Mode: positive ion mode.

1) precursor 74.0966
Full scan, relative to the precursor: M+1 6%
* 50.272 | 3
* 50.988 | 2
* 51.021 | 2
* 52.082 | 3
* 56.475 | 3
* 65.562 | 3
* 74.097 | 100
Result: Tentative composition C4H12N+. RT 589 s. CE 35.

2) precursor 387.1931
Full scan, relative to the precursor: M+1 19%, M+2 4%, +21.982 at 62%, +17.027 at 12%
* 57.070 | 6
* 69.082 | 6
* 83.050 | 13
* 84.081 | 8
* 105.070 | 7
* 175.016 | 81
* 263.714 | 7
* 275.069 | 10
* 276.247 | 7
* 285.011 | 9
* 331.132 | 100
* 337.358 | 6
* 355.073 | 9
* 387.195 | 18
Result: Tentative composition C21H27N2O5+. A better scan would help confirm this. RT 589 s. CE 35.
Peak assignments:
57.070 C4H9+
83.050 C5H7O+
84.081 C5H10N+
105.070 C8H9+
275.069 C13H11N2O5+
331.132 C17H19N2O5+ loss of C4H8
387.195 C21H27N2O5+ precursor

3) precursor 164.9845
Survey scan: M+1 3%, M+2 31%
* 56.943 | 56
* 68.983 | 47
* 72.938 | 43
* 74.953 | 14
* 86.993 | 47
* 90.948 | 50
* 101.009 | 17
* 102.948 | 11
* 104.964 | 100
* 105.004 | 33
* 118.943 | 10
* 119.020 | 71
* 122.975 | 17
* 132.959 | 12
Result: Reads as inorganic or metal-containing ion. RT 586 s. CE 35.

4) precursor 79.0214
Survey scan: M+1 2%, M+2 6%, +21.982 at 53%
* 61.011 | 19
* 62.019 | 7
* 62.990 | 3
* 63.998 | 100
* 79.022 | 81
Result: Best structure, with high confidence: Dimethyl sulfoxide, C[S+](C)[O-] (C2H6OS, [M+H]+). RT 586 s. CE 35.
Peak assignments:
61.011 C2H5S+ loss of H2O
79.022 C2H7OS+ precursor
Ranked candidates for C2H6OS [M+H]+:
Dimethyl sulfoxide, C[S+](C)[O-] (90%)
something else (10%)

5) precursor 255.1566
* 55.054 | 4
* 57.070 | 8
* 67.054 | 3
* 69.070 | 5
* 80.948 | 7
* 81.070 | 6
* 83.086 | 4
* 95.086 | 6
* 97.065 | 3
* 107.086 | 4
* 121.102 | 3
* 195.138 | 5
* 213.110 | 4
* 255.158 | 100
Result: Tentative composition C12H24NaO4+. This ion alone may not settle the call. The spectrum may be mixed. RT 593 s. CE 35.
Peak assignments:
55.054 C4H7+
57.070 C4H9+
67.054 C5H7+
69.070 C5H9+
81.070 C6H9+
83.086 C6H11+
95.086 C7H11+
97.065 C6H9O+
107.086 C8H11+
121.102 C9H13+
195.138 C12H19O2+ loss of H5NaO2
213.110 C9H18NaO4+ loss of C3H6
255.158 C12H24NaO4+ precursor

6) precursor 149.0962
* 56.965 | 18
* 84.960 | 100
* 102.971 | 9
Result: Tentative composition C10H13O+. Much of the strong signal is not assigned to this ion. The spectrum may be mixed. RT 585 s. CE 35.

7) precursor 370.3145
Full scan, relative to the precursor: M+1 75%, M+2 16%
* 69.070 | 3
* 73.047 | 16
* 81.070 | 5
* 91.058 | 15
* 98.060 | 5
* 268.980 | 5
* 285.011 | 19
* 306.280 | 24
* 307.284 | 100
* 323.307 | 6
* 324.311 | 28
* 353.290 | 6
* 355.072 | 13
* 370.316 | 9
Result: Ion formula C21H41N2O3+; adduct and structure open. What was isolated is the M+1 isotope of that ion. RT 589 s. CE 35.

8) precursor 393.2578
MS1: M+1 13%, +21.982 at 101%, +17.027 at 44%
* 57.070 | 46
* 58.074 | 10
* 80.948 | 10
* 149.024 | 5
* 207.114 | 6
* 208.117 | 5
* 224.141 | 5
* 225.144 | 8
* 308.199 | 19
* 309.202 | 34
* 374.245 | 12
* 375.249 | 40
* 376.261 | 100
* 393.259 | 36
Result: Tentative composition C21H34N3O4+. What was isolated is the M+1 isotope of that ion. RT 592 s. CE 35.

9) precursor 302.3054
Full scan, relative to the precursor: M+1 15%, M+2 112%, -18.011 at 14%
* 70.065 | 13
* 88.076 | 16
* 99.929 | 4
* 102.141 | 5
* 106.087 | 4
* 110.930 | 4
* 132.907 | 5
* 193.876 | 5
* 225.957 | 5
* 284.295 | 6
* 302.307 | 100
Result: Ion formula C18H40NO2+; adduct and structure open. RT 589 s. CE 35.

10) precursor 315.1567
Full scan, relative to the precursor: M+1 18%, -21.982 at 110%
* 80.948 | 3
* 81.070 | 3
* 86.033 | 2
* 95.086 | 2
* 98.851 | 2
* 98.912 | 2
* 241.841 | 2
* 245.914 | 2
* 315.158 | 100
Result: Ion formula C17H24NaO4+; adduct and structure open. This ion alone may not settle the call. RT 587 s. CE 35.

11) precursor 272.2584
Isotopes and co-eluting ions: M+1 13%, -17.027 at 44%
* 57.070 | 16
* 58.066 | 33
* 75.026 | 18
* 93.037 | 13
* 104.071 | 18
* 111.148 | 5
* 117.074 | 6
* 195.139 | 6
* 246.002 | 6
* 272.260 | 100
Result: [M+H]+ of C16H33NO2; probably 2-(Dodecyldimethylammonio)acetate, CCCCCCCCCCCC[N+](C)(C)CC(=O)[O-] or a near isomer. Likely class: Carboxylic acids and derivatives. RT 588 s. CE 35.
Peak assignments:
57.070 C4H9+
58.066 C3H8N+
104.071 C4H10NO2+
272.260 C16H34NO2+ precursor
Ranked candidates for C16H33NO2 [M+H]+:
2-(Dodecyldimethylammonio)acetate, CCCCCCCCCCCC[N+](C)(C)CC(=O)[O-] (72%)
something else (28%)

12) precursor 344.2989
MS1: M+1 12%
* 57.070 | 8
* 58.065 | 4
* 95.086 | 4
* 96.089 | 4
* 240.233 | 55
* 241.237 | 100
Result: Ion formula C19H39N2O3+; adduct and structure open. What was isolated is the M+1 isotope of that ion. RT 593 s. CE 35.

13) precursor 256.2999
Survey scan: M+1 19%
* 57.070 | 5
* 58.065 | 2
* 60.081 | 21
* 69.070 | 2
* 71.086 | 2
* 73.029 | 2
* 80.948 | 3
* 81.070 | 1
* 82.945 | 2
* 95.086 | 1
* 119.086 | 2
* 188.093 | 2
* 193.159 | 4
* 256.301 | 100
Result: [M]+ of C17H38N; probably Trimethyltetradecylammonium, CCCCCCCCCCCCCC[N+](C)(C)C or a near isomer. RT 589 s. CE 35.
Peak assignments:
57.070 C4H9+
58.065 C3H8N+
60.081 C3H10N+
69.070 C5H9+
71.086 C5H11+
256.301 C17H38N+ precursor
Ranked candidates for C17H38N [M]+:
Trimethyltetradecylammonium, CCCCCCCCCCCCCC[N+](C)(C)C (89%)
something else (11%)

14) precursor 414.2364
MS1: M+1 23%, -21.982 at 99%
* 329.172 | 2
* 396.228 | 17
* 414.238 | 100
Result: C21H33N3NaO4+; most likely C21H33N3O4 as [M+Na]+. No structure assigned. This ion alone may not settle the call. RT 590 s. CE 35.
Peak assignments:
329.172 C16H24N3NaO3+•
396.228 C21H31N3NaO3+ loss of H2O
414.238 C21H33N3NaO4+ precursor

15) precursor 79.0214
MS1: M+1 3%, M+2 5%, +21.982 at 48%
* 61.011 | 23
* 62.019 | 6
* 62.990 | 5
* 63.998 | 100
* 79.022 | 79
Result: Likely Dimethyl sulfoxide, C[S+](C)[O-] (C2H6OS, [M+H]+). A better scan would help confirm this. RT 591 s. CE 35.
Peak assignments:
61.011 C2H5S+ loss of H2O
62.990 CH3OS+ loss of CH4
79.022 C2H7OS+ precursor
Ranked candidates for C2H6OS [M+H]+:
Dimethyl sulfoxide, C[S+](C)[O-] (84%)
something else (16%)

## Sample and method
Source: Vibrio cholerae
MS platform: Thermo Fusion Orbitrap
This injection: material: bacterial cells; method: rp pos; strain: N16961 background; genotype: wild type; sample source: Bacterial origin
Dataset: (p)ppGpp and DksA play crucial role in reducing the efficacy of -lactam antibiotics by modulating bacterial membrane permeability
